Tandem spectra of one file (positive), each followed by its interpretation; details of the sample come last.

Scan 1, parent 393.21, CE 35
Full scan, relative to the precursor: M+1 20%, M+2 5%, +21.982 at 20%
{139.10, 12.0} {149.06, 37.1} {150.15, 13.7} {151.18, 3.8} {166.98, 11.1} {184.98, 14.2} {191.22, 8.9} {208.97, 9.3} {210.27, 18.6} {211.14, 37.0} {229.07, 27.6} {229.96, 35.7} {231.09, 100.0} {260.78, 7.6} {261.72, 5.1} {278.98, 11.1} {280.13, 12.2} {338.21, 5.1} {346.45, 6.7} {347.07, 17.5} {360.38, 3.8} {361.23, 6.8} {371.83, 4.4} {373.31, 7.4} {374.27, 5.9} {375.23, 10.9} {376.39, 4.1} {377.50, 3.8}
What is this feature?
Tentative composition C19H29N4O5+. This spectrum alone may not be enough to confirm it. It comes off at 19.8 min.

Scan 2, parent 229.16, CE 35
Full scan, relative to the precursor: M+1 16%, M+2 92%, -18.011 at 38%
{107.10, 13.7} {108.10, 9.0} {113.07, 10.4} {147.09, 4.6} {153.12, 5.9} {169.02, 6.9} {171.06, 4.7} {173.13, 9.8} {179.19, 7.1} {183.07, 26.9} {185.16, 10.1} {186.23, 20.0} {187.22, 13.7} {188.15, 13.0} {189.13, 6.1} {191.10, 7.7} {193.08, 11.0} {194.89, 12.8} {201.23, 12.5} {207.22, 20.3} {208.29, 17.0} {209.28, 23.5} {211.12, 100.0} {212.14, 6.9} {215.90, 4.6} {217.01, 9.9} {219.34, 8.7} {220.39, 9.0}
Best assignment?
Tentative composition C16H21O+. This spectrum alone may not be enough to confirm it. It comes off at 19.9 min.

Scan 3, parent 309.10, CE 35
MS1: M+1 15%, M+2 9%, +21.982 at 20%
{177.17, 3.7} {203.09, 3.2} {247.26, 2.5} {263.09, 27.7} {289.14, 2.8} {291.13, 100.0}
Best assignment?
Tentative composition C15H17O7+. This spectrum alone may not be enough to confirm it. It comes off at 19.9 min.

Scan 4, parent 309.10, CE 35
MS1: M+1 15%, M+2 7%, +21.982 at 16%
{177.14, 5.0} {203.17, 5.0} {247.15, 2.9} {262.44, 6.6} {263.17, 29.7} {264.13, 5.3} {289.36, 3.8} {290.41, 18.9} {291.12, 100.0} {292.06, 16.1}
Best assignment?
Tentative composition C15H17O7+. This spectrum alone may not be enough to confirm it. It comes off at 19.9 min.

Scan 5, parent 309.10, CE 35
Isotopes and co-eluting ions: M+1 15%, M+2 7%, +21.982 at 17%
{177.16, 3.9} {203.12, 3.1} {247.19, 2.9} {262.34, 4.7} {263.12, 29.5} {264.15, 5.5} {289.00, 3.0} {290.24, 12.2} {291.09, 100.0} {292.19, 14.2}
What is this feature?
Tentative composition C15H17O7+. This spectrum alone may not be enough to confirm it. It comes off at 19.9 min.

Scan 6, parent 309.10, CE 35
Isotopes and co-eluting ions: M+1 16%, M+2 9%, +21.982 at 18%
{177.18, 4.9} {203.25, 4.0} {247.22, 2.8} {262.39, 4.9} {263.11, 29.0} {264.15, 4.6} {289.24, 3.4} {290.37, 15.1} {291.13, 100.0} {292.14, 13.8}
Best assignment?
Tentative composition C15H17O7+. This spectrum alone may not be enough to confirm it. It comes off at 19.9 min.

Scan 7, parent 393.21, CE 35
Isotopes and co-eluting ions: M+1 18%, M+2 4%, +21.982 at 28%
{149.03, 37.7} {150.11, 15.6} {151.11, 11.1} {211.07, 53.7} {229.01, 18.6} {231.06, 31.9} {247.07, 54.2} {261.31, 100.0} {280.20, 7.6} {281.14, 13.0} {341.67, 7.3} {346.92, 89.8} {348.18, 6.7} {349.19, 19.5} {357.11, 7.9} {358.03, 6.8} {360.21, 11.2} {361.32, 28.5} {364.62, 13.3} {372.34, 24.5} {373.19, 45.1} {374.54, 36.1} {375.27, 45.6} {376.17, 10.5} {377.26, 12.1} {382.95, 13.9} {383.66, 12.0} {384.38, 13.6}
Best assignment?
Tentative composition C19H29N4O5+. This spectrum alone may not be enough to confirm it. It comes off at 20.0 min.

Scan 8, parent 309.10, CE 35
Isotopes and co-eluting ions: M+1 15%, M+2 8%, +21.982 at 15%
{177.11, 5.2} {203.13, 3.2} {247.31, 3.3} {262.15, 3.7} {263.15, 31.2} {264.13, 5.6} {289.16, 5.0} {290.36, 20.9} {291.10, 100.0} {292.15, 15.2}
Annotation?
Tentative composition C15H17O7+. This spectrum alone may not be enough to confirm it. It comes off at 20.0 min.

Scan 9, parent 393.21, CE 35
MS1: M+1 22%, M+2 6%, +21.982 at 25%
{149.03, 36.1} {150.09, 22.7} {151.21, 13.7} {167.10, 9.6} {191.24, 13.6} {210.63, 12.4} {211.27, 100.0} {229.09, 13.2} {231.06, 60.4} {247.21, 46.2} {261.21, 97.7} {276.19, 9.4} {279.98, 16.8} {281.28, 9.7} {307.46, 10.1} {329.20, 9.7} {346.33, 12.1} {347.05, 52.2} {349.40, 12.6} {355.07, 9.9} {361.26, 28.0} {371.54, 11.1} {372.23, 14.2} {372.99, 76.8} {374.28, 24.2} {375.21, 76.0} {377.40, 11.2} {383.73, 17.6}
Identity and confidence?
Tentative composition C19H29N4O5+. This spectrum alone may not be enough to confirm it. It comes off at 20.0 min.

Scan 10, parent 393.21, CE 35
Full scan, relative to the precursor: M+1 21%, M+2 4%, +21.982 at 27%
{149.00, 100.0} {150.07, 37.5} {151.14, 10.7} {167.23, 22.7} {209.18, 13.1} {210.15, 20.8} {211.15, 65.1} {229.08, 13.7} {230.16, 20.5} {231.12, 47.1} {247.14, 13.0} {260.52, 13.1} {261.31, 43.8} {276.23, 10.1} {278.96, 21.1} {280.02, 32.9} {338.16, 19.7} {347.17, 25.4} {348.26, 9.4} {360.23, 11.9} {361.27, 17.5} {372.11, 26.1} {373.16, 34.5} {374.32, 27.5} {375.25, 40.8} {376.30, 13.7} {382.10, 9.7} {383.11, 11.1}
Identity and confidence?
Tentative composition C19H29N4O5+. This spectrum alone may not be enough to confirm it. It comes off at 20.0 min.

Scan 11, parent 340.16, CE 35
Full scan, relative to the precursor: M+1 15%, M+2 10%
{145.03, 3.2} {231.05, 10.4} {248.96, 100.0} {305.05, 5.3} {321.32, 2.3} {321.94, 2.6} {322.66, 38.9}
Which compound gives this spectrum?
Tentative composition C13H26NO9+. This spectrum alone may not be enough to confirm it. It comes off at 20.1 min.

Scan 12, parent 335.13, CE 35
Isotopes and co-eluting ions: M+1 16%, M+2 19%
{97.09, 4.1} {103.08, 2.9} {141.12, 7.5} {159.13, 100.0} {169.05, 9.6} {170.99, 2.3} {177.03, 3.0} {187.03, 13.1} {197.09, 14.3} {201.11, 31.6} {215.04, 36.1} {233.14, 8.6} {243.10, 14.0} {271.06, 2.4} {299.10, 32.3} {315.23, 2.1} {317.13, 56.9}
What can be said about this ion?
Tentative composition C14H23O9+. This spectrum alone may not be enough to confirm it. It comes off at 20.2 min.

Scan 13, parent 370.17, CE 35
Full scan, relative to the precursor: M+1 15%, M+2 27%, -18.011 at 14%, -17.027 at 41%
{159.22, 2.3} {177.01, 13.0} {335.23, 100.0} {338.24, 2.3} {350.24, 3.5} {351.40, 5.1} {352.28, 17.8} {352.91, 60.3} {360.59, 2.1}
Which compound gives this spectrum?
Tentative composition C14H28NO10+. This spectrum alone may not be enough to confirm it. It comes off at 20.2 min.

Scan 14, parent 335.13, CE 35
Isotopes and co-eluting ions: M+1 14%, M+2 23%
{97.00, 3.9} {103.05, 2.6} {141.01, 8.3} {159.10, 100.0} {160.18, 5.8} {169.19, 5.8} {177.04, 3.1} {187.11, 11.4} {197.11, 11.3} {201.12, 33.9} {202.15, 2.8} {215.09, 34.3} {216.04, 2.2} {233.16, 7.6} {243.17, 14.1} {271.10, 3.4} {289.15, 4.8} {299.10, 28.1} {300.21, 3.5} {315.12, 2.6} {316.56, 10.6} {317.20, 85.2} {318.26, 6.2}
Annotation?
Tentative composition C14H23O9+. This spectrum alone may not be enough to confirm it. It comes off at 20.3 min.

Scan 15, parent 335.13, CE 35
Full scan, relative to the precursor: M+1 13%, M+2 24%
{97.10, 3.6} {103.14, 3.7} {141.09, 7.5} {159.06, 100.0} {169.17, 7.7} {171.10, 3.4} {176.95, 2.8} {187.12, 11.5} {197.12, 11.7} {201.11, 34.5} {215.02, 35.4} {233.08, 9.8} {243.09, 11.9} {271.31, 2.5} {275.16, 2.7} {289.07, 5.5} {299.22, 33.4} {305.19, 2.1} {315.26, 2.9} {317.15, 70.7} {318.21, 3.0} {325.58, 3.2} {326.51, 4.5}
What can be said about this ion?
Tentative composition C14H23O9+. This spectrum alone may not be enough to confirm it. It comes off at 20.3 min.

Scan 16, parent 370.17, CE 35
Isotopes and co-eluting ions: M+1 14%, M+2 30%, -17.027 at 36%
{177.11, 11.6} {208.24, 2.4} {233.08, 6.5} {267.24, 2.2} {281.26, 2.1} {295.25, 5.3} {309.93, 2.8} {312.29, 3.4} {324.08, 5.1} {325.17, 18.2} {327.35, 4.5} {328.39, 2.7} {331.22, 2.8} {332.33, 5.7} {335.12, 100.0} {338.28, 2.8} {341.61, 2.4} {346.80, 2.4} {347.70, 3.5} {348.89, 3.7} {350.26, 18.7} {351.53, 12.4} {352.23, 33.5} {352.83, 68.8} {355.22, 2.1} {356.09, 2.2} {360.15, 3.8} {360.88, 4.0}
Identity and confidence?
Tentative composition C14H28NO10+. This spectrum alone may not be enough to confirm it. It comes off at 20.3 min.

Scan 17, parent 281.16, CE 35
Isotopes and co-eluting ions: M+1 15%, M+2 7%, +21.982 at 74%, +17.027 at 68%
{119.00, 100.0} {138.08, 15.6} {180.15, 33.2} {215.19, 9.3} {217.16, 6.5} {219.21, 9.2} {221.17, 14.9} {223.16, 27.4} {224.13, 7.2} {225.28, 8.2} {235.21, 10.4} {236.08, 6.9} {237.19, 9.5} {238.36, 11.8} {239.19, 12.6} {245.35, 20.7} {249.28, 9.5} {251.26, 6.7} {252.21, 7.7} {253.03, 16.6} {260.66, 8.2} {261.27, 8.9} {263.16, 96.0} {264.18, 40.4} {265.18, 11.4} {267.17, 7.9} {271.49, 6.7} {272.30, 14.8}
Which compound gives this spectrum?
Tentative composition C12H25O7+. This spectrum alone may not be enough to confirm it. It comes off at 20.4 min.

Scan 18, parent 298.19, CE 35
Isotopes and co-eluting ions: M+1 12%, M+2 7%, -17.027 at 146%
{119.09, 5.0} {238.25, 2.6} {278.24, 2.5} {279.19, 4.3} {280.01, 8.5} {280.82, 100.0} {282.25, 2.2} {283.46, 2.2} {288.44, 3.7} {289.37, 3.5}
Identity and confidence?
Tentative composition C12H28NO7+. This spectrum alone may not be enough to confirm it. It comes off at 20.4 min.

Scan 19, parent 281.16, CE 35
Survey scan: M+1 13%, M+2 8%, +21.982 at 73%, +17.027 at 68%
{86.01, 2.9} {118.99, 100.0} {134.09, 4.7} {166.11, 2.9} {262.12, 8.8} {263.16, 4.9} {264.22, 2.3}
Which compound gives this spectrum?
Tentative composition C12H25O7+. This spectrum alone may not be enough to confirm it. It comes off at 20.4 min.

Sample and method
Listed for the study as a whole: Medicago truncatula, blank sample
Instrument: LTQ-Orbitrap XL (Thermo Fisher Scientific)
Sample metadata: tissue: shoot; treatment: 18O-labeled; cultivar: Jemalong A17; organism: Medicago truncatula
Study: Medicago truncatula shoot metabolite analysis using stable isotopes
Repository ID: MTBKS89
